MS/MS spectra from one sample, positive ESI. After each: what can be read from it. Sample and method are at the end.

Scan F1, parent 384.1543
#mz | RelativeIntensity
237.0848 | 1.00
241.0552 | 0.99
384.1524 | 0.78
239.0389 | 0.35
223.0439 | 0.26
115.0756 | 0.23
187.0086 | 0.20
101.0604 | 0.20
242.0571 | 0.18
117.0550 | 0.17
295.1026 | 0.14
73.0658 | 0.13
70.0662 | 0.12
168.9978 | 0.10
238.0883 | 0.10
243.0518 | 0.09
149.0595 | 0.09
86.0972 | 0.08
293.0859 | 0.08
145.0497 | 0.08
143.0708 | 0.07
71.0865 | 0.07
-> Tentative composition C18H23N3NaO5+. Another ion of the same compound would help confirm this. Retention time: 3.9 min.

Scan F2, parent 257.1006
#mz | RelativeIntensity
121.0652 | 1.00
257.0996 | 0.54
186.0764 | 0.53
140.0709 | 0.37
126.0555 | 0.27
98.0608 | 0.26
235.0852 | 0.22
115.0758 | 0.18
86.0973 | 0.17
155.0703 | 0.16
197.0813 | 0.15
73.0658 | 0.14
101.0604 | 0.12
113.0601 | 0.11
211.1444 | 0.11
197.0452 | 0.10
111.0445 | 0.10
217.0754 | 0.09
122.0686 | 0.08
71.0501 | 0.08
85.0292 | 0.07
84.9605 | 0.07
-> Mass differences fit C2H4O2 to 197.0813. Low-mass fragments fit 140.0709 C7H10NO2+, 126.0555 C6H8NO2+, 121.0652 C8H9O+, 115.0758 C6H11O2+, 113.0601 C6H9O2+, 111.0445 C6H7O2+, 101.0604 C5H9O2+, 98.0608 C5H8NO+, 86.0973 C5H12N+, 85.0292 C4H5O2+, 73.0658 C4H9O+, 71.0501 C4H7O+. No formula scored well. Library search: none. Retention time: 3.9 min.

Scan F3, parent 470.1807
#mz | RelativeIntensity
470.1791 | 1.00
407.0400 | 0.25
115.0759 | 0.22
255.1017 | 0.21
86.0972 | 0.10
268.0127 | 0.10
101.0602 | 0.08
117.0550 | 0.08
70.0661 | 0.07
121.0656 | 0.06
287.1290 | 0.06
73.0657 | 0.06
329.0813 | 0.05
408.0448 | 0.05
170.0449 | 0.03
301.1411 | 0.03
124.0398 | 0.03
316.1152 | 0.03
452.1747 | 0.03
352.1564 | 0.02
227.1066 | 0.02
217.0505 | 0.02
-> Low-mass fragments fit 124.0398 C6H6NO2+, 121.0656 C8H9O+, 117.0550 C5H9O3+, 115.0759 C6H11O2+, 101.0602 C5H9O2+, 86.0972 C5H12N+, 73.0657 C4H9O+. No formula scored well. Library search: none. Retention time: 3.9 min.

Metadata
Source: Fusarium fujikuroi
Instrument: Q Exactive
Medium: low-nitrogen ICI medium (6 mM NH4NO3)
Material: culture extract
Treatment: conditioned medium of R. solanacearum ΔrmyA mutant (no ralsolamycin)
Title: Fusarium
